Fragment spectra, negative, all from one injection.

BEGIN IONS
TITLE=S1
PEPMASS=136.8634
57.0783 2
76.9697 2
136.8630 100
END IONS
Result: Reads as inorganic or metal-containing ion. This scan alone may not settle the call. Eluted at 8.8 min. Collision energy 77.

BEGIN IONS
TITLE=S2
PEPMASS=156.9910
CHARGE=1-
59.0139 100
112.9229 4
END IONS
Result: Neutral losses: H3PO4 to 59.0139. No formula scored well. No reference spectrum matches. Eluted at 8.7 min. Collision energy 77.

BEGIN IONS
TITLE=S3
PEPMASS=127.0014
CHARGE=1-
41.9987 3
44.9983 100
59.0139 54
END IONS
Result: Reads as salt cluster ion (C3H4O4Na-). Eluted at 8.8 min. Collision energy 77.

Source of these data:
MS platform: Thermo Orbitrap Exploris 240
This injection: run type: pooled QC; material: Bacterial cells
Title: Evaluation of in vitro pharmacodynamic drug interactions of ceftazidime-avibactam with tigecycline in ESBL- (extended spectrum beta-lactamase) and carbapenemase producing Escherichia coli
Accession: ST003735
